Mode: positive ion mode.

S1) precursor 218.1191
101.9568 : 7.7
116.0580 : 7.0
117.0571 : 23.4
118.0692 : 7.0
118.9292 : 7.0
120.0845 : 8.5
128.0617 : 10.9
130.0638 : 100.0 <C9H8N+ (loss of C4H8O2)>
130.9675 : 7.2
131.0655 : 6.3
131.0905 : 10.5
133.0506 : 8.0
140.0500 : 10.4 <C10H6N+ (loss of C3H10O2)>
141.0858 : 11.2
142.0712 : 11.2
143.0690 : 28.4
144.0779 : 9.0
158.0632 : 7.3
158.0942 : 35.2 <C11H12N+ (loss of C2H4O2)>
159.0983 : 15.9
166.1020 : 8.9
169.0078 : 8.7
170.9694 : 10.5
171.0891 : 6.8
174.0223 : 12.4
174.0407 : 9.4
175.0872 : 8.2
176.1052 : 8.5 <C11H14NO+ (loss of C2H2O)>
177.0983 : 11.7
188.0701 : 8.2 <C11H10NO2+ (loss of C2H6)>
191.0183 : 9.0
193.0674 : 9.9
194.0614 : 9.5
195.0552 : 10.7
214.9412 : 7.3
216.0455 : 8.7
Identity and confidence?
Likely formula C13H15NO2 ([M+H]+, ion C13H16NO2+). Likely class: Indoles and derivatives. Confidence 0.74. It comes off at 7.2 min.
Structure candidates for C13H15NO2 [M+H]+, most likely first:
- 5-(1H-indol-3-yl)pentanoic acid, O=C(O)CCCCc1c[nH]c2ccccc12 16%
- COC(=O)CCCc1c[nH]c2ccccc12 8%
- none of these 76%

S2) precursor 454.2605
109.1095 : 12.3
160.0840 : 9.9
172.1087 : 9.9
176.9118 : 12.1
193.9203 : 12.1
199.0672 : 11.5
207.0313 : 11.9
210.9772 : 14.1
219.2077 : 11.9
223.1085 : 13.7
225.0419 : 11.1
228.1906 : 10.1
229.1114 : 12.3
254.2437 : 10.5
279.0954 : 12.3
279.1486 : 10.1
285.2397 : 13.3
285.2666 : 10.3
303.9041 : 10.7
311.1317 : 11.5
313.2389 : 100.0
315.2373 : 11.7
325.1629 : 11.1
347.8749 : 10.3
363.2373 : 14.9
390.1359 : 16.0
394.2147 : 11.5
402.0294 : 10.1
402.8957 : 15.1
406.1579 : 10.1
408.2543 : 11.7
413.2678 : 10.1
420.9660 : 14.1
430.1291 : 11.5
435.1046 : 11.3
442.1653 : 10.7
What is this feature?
Precursor loses CH2O2 to 408.2543, C2H8NO4P to 313.2389. It comes off at 8.5 min.

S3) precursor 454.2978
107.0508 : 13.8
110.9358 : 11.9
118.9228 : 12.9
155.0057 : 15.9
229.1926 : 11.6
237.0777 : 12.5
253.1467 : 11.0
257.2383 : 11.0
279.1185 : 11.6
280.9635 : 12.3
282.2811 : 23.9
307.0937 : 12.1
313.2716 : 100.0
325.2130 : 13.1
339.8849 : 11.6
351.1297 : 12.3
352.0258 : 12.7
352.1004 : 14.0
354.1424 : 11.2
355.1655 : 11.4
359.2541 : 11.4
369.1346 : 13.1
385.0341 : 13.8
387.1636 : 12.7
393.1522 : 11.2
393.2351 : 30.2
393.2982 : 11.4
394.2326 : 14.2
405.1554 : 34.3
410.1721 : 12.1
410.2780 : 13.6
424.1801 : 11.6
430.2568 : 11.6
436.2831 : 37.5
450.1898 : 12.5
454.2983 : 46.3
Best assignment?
Ion formula probably C21H45NO7P+. This scan alone may not settle the call. It comes off at 9.1 min.

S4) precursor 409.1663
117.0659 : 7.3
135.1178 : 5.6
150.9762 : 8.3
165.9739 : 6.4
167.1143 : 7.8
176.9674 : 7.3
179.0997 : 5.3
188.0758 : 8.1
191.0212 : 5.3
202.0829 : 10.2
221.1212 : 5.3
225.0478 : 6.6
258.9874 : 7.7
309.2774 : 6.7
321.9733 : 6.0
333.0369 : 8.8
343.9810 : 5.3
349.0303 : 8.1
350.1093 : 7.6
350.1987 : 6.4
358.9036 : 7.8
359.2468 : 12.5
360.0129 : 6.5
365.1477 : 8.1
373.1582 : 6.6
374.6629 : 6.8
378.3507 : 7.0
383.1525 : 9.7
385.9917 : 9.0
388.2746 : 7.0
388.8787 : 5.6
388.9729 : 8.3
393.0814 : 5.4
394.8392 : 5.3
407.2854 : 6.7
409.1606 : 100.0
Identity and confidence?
Ion formula probably C22H26NaO6+. Another ion of the same compound would help confirm this. It comes off at 7.2 min.

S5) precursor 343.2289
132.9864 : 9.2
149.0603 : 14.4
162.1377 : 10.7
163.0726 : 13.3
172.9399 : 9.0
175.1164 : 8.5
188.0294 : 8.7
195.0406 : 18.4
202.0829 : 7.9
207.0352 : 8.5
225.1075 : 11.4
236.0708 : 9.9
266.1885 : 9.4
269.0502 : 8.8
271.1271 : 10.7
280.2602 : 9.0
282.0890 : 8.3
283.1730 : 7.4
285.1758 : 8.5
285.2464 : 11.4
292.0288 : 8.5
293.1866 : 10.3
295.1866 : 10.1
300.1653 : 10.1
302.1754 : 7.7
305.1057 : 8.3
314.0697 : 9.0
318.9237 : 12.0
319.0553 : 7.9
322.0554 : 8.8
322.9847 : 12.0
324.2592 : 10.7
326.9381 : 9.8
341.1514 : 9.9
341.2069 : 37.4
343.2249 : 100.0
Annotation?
Ion formula probably C22H31O3+. It comes off at 8.5 min.

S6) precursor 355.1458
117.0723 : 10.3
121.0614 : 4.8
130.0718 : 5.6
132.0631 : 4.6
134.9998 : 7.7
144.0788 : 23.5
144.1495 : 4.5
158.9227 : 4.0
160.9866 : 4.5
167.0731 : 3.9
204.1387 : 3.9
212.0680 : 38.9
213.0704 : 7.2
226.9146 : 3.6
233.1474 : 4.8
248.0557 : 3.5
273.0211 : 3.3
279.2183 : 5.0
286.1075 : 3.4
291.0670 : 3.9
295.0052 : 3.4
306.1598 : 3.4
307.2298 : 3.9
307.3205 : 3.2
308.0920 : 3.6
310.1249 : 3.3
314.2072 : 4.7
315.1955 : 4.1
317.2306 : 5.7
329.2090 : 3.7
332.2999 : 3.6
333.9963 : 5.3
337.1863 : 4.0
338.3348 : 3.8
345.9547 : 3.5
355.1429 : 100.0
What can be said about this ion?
Ion formula probably C23H19N2O2+. It comes off at 8.0 min.

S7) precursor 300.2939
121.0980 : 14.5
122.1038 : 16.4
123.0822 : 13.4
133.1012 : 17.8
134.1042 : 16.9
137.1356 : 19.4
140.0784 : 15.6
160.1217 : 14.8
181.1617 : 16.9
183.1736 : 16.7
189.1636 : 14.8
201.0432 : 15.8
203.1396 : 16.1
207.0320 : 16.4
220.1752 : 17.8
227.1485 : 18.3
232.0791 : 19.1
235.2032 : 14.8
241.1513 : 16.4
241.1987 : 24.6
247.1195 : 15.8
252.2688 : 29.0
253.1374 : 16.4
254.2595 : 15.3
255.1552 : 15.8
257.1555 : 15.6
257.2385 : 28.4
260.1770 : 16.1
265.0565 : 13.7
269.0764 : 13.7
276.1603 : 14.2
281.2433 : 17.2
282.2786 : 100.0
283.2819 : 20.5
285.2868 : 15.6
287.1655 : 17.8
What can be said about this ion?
Ion formula probably C18H38NO2+. Some main peaks are unassigned, so the spectrum may be mixed. It comes off at 8.5 min.

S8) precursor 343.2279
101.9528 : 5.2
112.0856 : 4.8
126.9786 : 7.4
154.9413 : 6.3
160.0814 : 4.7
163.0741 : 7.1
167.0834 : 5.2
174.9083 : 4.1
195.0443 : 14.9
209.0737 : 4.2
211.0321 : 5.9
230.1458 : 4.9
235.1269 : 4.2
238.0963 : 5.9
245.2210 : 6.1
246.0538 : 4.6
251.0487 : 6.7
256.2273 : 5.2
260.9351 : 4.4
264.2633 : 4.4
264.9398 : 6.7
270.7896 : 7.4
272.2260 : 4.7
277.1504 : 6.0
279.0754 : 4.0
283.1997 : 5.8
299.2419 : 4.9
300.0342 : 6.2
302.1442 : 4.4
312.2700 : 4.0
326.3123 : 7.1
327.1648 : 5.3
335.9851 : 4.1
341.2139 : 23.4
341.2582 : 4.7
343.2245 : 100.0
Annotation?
Ion formula probably C20H32NaO3+. Another ion of the same compound would help confirm this. It comes off at 9.0 min.

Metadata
Species: Actinomyces meyeri
Mass spectrometer: maXis
Sample: material: biofilm extract
Data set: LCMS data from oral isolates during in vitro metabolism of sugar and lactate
